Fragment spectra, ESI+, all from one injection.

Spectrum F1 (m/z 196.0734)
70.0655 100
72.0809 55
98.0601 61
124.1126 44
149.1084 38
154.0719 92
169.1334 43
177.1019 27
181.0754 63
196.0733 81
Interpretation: Composition C11H11NNaO+; not identified further. Another ion of the same compound would help confirm this. Much of the strong signal is not assigned to this ion. Retention 3.7 min.

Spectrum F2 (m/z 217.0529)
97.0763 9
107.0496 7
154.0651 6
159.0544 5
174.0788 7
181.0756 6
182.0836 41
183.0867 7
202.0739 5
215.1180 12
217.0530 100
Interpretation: Likely formula C12H9ClN2 ([M+H]+, ion C12H10ClN2+). Retention 5.7 min.
Candidates for C12H9ClN2 [M+H]+, with the chance of each: 6-chloro-1-methyl-9H-pyrido[3,4-b]indole, Cc1nccc2c1[nH]c1ccc(Cl)cc12: 0.16; ClCc1nccc2c1[nH]c1ccccc12 (in silico): 0.11; 7-chloro-1-methyl-9H-pyrido[3,4-b]indole, Cc1nccc2c1[nH]c1cc(Cl)ccc12: 0.08; 3-chloro-1-methyl-9H-pyrido[3,4-b]indole, Cc1nc(Cl)cc2c1[nH]c1ccccc12: 0.03; something else: 0.62
Fragment ions: 154.0651 C11H8N+ loss of CH2ClN; 181.0756 C12H9N2+ loss of HCl; 182.0836 C12H10N2+•; 217.0530 C12H10ClN2+ (precursor)

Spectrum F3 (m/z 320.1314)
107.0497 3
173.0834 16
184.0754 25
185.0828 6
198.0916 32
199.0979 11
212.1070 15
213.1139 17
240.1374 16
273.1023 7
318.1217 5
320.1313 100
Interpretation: Ranked ion formulas (unconfirmed): C17H22NO3S+, score 0.71. If right, neutral C17H21NO3S, [M+H]+. Under C17H22NO3S+: peaks explained: 240.1374 C16H18NO+, 212.1070 C14H14NO+, 198.0916 C13H12NO+, 184.0754 C12H10NO+, 107.0497 C7H7O+. Retention 5.7 min.

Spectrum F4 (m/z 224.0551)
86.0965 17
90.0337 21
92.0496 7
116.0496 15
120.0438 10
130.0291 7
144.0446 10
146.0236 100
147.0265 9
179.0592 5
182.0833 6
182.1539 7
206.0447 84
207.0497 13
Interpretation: [M+H]+ of C10H9NO5; best candidate, uncertain: 2-(2-carboxyacetamido)benzoic acid, O=C(O)CC(=O)Nc1ccccc1C(=O)O. Likely class: Benzene and substituted derivatives. Retention 5.9 min.
Candidates for C10H9NO5 [M+H]+, with the chance of each: 2-(2-carboxyacetamido)benzoic acid, O=C(O)CC(=O)Nc1ccccc1C(=O)O: 0.52; 2-[(2-methoxy-2-oxoacetyl)amino]benzoic acid, COC(=O)C(=O)Nc1ccccc1C(=O)O (in silico): 0.06; something else: 0.42
Fragment ions: 90.0337 C6H4N+; 92.0496 C6H6N+; 116.0496 C8H6N+; 120.0438 C7H6NO+; 144.0446 C9H6NO+ loss of CH4O4; 206.0447 C10H8NO4+ loss of H2O

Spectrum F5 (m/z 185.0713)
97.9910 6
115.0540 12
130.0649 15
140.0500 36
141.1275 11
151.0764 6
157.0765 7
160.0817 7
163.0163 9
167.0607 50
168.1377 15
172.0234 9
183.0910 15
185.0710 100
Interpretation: Tentative composition C11H9N2O+. This spectrum alone may not be enough to confirm it. Retention 6.1 min.
Fragment ions: 115.0540 C9H7+ loss of C2H2N2O; 130.0649 C9H8N+ loss of C2HNO; 140.0500 C10H6N+ loss of CH3NO; 157.0765 C10H9N2+ loss of CO; 167.0607 C11H7N2+ loss of H2O; 185.0710 C11H9N2O+ (precursor)

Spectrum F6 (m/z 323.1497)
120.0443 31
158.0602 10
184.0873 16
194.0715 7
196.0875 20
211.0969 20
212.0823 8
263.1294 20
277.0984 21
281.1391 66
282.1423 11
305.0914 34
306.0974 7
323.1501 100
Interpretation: Precursor loses C2H2O to 281.1391, C2H4O2 to 263.1294. Retention 6.3 min.

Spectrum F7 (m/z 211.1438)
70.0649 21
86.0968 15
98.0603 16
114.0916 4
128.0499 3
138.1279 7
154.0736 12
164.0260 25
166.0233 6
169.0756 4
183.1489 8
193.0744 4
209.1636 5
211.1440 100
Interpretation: Composition C11H19N2O2+; not identified further. Likely class: Carboxylic acids and derivatives. Retention 6.7 min.
Fragment ions: 70.0649 C4H8N+; 86.0968 C5H12N+; 98.0603 C5H8NO+; 114.0916 C6H12NO+ loss of C5H7NO; 138.1279 C9H16N+ loss of C2H3NO2; 154.0736 C7H10N2O2+•; 183.1489 C10H19N2O+ loss of CO; 211.1440 C11H19N2O2+ (precursor)

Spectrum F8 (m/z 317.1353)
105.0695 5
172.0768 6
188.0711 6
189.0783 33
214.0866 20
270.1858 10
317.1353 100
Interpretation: Small ions: 105.0695 C8H9+. Retention 9.3 min.

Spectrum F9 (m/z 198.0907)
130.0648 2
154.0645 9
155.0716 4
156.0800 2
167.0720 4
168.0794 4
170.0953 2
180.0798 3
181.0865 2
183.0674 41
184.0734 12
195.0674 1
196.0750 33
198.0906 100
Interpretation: Likely formula C13H11NO ([M+H]+, ion C13H12NO+). Retention 9.3 min.
Fragment ions: 130.0648 C9H8N+ loss of C4H4O; 154.0645 C11H8N+ loss of C2H4O; 156.0800 C11H10N+ loss of C2H2O; 180.0798 C13H10N+ loss of H2O; 183.0674 C12H9NO+•; 198.0906 C13H12NO+ (precursor)

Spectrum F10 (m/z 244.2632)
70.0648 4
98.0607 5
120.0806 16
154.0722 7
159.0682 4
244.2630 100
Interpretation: Tentative composition C15H34NO+. Retention 9.7 min.

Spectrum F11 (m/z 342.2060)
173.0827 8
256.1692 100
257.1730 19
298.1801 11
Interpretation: Tentative composition C21H28NO3+. Retention 9.9 min.
Fragment ions: 256.1692 C17H22NO+ loss of C4H6O2; 298.1801 C19H24NO2+ loss of C2H4O

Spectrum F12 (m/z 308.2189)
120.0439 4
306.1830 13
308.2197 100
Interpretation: Composition C16H31NNaO3+; not identified further. Another ion of the same compound would help confirm this. Retention 11.2 min.

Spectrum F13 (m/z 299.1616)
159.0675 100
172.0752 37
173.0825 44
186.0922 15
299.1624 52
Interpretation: Composition C17H24NaO3+; not identified further. Another ion of the same compound would help confirm this. Much of the strong signal is not assigned to this ion. Retention 12.1 min.

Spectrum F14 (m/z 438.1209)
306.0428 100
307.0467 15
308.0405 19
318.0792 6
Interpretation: Ranked ion formulas (unconfirmed): C20H24NO8S+, score 0.80. Under C20H24NO8S+: fragment formulas: 318.0792 C16H16NO4S+, 308.0405 C13H10NO8+, 306.0428 C14H12NO5S+. Retention 12.3 min.

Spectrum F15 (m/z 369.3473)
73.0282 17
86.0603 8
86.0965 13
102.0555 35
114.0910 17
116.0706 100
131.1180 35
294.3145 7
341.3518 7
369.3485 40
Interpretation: Likely formula C22H44N2O2 ([M+H]+, ion C22H45N2O2+). Retention 14.0 min.
Candidates for C22H44N2O2 [M+H]+, with the chance of each: N-[(2S)-1-amino-4-methyl-1-oxopentan-2-yl]hexadecanamide, CCCCCCCCCCCCCCCC(=O)NC(CC(C)C)C(N)=O: 0.08; CCCCCCCCCCCCCCCC(=O)NCCCCCNC=O (in silico): 0.07; something else: 0.85
Fragment ions: 73.0282 C3H5O2+; 86.0603 C4H8NO+; 86.0965 C5H12N+; 102.0555 C4H8NO2+; 114.0910 C6H12NO+; 116.0706 C5H10NO2+; 131.1180 C6H15N2O+; 294.3145 C20H40N+ loss of C2H5NO2; 341.3518 C21H45N2O+ loss of CO; 369.3485 C22H45N2O2+ (precursor)

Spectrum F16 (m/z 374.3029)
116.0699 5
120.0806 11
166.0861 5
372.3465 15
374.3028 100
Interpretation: Composition C22H41NNaO2+; not identified further. Another ion of the same compound would help confirm this. Retention 14.3 min.

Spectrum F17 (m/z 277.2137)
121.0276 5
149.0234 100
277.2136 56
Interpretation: Tentative composition C16H30NaO2+. Another ion of the same compound would help confirm this. Much of the strong signal is not assigned to this ion. Retention 14.6 min.

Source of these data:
Species: Burkholderia
Mass spectrometer: impact
Sample: extract: ethyl acetate; time: 48 h; medium: LB
Dataset: Burkholderia trimethoprim LB
Tags: Burkholderia, Trimethoprim
Repository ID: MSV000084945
